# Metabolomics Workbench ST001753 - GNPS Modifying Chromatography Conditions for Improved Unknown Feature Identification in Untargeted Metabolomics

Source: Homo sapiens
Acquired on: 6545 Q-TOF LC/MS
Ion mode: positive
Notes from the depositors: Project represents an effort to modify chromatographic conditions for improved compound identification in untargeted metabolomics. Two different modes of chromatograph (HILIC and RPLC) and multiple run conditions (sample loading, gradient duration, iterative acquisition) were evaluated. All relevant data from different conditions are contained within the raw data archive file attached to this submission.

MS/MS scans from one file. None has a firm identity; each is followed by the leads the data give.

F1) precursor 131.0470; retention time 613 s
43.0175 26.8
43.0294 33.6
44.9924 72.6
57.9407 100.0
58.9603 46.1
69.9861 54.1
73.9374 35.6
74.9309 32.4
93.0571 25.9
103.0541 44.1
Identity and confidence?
Low-mass fragments fit 103.0541 C8H7+, 43.0175 C2H3O+.

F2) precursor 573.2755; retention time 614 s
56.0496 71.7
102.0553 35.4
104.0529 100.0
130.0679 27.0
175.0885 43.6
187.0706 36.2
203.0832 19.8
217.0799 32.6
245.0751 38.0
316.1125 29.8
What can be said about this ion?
Low-mass fragments fit 102.0553 C4H8NO2+, 56.0496 C3H6N+.

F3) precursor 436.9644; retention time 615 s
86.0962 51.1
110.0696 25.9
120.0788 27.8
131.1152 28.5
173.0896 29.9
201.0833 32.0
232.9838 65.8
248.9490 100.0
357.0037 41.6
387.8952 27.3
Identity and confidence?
Low-mass fragments fit 86.0962 C5H12N+.

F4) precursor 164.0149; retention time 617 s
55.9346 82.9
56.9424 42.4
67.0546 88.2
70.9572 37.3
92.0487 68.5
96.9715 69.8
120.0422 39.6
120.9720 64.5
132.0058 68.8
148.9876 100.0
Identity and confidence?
Low-mass fragments fit 92.0487 C6H6N+.

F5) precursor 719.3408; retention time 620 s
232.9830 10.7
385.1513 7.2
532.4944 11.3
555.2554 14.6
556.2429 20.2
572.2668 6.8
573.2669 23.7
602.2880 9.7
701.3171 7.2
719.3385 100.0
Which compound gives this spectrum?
Not annotated.

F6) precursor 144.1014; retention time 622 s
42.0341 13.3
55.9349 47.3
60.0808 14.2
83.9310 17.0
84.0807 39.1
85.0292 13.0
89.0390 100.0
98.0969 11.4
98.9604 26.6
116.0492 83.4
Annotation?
Ion formula probably C7H14NO2+. Much of the strong signal is not assigned to this ion.

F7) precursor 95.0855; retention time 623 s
41.0264 31.1
41.0387 69.0 = C3H5+ (C4H6 lost)
43.0360 18.4
46.9855 17.9
53.0395 31.0
55.0550 100.0 = C4H7+ (C3H4 lost)
65.9265 20.2
67.0378 17.4
67.0537 56.8 = C5H7+ (C2H4 lost)
95.0854 59.0 = precursor
Identity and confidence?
Ion formula probably C7H11+. The call may need more than this one scan.

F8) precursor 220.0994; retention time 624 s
58.0654 50.0 = C3H8N+ (C6H10O3S lost)
59.0495 51.6 = C3H7O+ (C6H11NO2S lost)
86.0048 29.3 = C3H4NS+ (C6H14O3 lost)
86.9893 27.6 = C3H3OS+ (C6H15NO2 lost)
105.0697 56.5 = C8H9+ (CH9NO3S lost)
116.0522 37.9 = C5H10NS+ (C4H8O3 lost)
132.0102 41.0 = C4H6NO2S+ (C5H12O lost)
145.0310 100.0 = C6H9O2S+ (C3H9NO lost)
174.1266 31.8
178.9773 54.6
Annotation?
Ion formula probably C9H18NO3S+.

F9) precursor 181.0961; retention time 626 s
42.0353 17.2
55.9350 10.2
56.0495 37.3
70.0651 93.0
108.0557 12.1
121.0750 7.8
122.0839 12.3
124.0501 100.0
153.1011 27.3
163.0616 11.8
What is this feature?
Neutral losses: CO to 153.1011. Low-mass fragments fit 124.0501 C5H6N3O+, 108.0557 C5H6N3+, 70.0651 C4H8N+, 56.0495 C3H6N+.

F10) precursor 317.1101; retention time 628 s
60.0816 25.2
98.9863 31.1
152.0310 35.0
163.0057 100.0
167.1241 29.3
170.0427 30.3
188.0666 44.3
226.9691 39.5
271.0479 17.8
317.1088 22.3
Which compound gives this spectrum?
Neutral losses: C5H7NO3 to 188.0666.

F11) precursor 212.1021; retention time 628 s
70.0651 6.9 = C4H8N+ (C5H6N2O3 lost)
84.0811 64.3 = C5H10N+ (C4H4N2O3 lost)
97.0749 8.8 = C5H9N2+ (C4H5NO3 lost)
110.0596 22.5 = C6H8NO+ (C3H6N2O2 lost)
121.0747 10.2
125.0713 5.5 = C6H9N2O+ (C3H5NO2 lost)
127.0862 100.0 = C6H11N2O+ (C3H3NO2 lost)
138.0524 8.8
155.0789 4.5
167.0823 13.5
Best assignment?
Ion formula probably C9H14N3O3+.

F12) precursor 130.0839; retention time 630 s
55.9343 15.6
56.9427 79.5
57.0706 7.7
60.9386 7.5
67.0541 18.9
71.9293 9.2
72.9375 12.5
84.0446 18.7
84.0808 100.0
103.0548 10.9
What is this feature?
Low-mass fragments fit 84.0446 C4H6NO+.

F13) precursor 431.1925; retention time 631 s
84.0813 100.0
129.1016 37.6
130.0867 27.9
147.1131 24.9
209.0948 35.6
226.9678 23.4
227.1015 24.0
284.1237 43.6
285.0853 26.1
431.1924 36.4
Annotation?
Unknown.

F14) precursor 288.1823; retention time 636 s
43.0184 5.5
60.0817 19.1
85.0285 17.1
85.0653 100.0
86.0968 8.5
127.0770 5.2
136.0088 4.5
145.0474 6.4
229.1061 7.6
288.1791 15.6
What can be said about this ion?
Low-mass fragments fit 86.0968 C5H12N+, 85.0285 C4H5O2+, 43.0184 C2H3O+.

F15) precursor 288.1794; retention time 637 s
43.0180 8.6 = C2H3O+
57.0707 6.5 = C4H9+
60.0812 26.3 = C3H10N+
85.0278 13.3 = C4H5O2+
85.0649 100.0 = C5H9O+
98.9877 6.0
129.0623 5.6
165.8716 17.5
175.1175 6.2
288.1785 23.7 = precursor
Annotation?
Ion formula probably C14H26NO5+.

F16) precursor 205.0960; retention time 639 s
91.0532 19.7 = C7H7+ (C4H6N2O2 lost)
103.0521 15.9
114.0420 22.2
114.9958 25.4
120.0802 100.0 = C8H10N+ (C3H3NO2 lost)
141.0249 27.2
142.0638 17.8
144.0778 28.1
146.0598 87.7 = C9H8NO+ (C2H5NO lost)
170.0594 25.9 = C11H8NO+ (H2O + NH3 lost)
Identity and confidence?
Ion formula probably C11H13N2O2+.

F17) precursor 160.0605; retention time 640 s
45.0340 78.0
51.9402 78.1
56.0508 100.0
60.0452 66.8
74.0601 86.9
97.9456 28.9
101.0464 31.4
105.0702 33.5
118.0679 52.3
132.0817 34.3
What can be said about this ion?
Ion formula probably C6H10NO4+.

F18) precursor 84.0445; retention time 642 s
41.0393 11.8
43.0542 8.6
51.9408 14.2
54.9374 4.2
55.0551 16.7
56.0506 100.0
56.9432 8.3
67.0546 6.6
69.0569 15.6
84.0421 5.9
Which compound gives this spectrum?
Ion formula probably C4H6NO+. The call may need more than this one scan.

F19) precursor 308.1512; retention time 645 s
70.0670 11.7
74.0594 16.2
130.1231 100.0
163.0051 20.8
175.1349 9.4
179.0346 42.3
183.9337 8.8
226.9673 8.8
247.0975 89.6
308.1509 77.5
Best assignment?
[M+H]+ of C16H22ClN3O; best candidate, uncertain: Cletoquine, CC(CCCNCCO)Nc1ccnc2cc(Cl)ccc12.

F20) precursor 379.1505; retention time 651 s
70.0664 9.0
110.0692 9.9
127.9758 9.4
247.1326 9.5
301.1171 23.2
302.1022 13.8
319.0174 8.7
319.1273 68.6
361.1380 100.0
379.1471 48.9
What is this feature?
Formula candidates: C18H23N2O7+ (score 0.30, explains 50%).

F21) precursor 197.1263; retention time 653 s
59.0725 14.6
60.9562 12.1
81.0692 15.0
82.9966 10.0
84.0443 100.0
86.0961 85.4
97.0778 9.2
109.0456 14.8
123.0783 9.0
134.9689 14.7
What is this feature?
Low-mass fragments fit 86.0961 C5H12N+, 81.0692 C6H9+.

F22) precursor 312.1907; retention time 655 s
94.0641 16.1 = C6H8N+
110.0703 20.4 = C5H8N3+
121.0766 11.4 = C7H9N2+ (C8H17NO4 lost)
156.0765 16.7 = C6H10N3O2+ (C9H16O2 lost)
191.0019 11.7
192.0631 11.0
221.1626 35.2
248.1724 19.6
266.1842 77.1
312.1902 100.0 = precursor
What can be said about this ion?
Ion formula probably C15H26N3O4+. Likely class: Carboxylic acids and derivatives.

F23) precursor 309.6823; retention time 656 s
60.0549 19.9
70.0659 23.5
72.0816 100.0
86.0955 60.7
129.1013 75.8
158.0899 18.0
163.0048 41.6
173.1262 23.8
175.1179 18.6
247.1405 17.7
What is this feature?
Unknown.

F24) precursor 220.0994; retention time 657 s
44.9801 17.2 = CHS+ (C8H17NO3 lost)
55.0187 34.3 = C3H3O+ (C6H15NO2S lost)
58.0657 81.3 = C3H8N+ (C6H10O3S lost)
59.0498 30.1 = C3H7O+ (C6H11NO2S lost)
73.0107 69.6 = C3H5S+ (C6H13NO3 lost)
86.0064 45.6 = C3H4NS+ (C6H14O3 lost)
99.0268 39.6 = C5H7S+ (C4H11NO3 lost)
132.0093 20.5
145.0306 100.0 = C6H9O2S+ (C3H9NO lost)
162.0565 19.3
Which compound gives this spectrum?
Ion C9H18NO3S+, likely [M+H]+ of C9H17NO3S; structure open.

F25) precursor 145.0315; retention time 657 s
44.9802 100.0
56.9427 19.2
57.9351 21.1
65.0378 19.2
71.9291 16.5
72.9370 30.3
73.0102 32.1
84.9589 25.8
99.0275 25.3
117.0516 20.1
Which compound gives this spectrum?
Ion formula probably C6H9O2S+. Possibly formed in the source.

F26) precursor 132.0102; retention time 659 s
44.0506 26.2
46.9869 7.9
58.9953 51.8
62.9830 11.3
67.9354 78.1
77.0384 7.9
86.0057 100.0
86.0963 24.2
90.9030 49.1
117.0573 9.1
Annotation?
Ion C4H6NO2S+, likely [M+H]+ of C4H5NO2S; structure open.

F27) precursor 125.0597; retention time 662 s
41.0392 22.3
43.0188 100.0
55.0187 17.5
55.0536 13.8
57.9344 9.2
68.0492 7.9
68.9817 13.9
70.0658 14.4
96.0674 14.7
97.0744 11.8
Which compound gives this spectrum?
Low-mass fragments fit 68.0492 C4H6N+, 55.0536 C4H7+.

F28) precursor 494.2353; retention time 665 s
110.0719 32.1 = C5H8N3+
181.1105 11.0
209.1025 100.0 = C9H13N4O2+
209.1342 15.4
237.1359 14.2 = C13H19NO3+•
308.1692 23.1 = C13H26NO7+ (C8H6N6 lost)
380.1553 18.6 = C16H22N5O6+ (C5H10N2O lost)
423.1955 66.5
466.2344 12.8
494.2343 27.1 = precursor
Best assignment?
Ion formula probably C21H32N7O7+. Likely class: Polypeptides.

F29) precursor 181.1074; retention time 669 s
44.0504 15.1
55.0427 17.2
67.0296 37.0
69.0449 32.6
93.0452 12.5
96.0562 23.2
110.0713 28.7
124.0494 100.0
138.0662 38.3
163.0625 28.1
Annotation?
Low-mass fragments fit 110.0713 C5H8N3+, 69.0449 C3H5N2+.

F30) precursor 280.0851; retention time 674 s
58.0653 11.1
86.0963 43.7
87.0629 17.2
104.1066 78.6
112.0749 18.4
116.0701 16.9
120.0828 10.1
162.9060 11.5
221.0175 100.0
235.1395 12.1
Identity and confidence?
Low-mass fragments fit 116.0701 C5H10NO2+, 104.1066 C5H14NO+, 86.0963 C5H12N+, 58.0653 C3H8N+.

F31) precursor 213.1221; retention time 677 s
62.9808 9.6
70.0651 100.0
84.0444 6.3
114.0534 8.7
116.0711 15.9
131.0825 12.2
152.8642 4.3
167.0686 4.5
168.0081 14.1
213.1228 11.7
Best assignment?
Low-mass fragments fit 84.0444 C4H6NO+, 70.0651 C4H8N+.

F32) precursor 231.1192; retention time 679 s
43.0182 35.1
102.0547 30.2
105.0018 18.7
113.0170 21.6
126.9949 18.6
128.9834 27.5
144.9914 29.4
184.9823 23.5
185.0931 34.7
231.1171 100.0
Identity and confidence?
Unknown.

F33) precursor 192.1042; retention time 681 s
55.0554 9.3
55.9356 6.5
61.0111 36.8 = C2H5S+ (C6H13NO2 lost)
69.0700 100.0 = C5H9+ (C3H9NO2S lost)
70.0655 6.6 = C4H8N+ (C4H10O2S lost)
73.0282 4.0 = C3H5O2+ (C5H13NS lost)
73.0648 19.6 = C4H9O+ (C4H9NOS lost)
97.0638 9.7 = C6H9O+ (C2H9NOS lost)
115.0762 14.2
128.9085 4.8
Best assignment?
Ion formula probably C8H18NO2S+. The call may need more than this one scan.

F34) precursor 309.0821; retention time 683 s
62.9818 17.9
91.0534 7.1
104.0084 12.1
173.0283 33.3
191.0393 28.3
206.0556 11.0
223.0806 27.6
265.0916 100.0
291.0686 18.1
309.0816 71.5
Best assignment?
Neutral losses: CO2 to 265.0916, C3H2O3 to 223.0806. Low-mass fragments fit 91.0534 C7H7+.
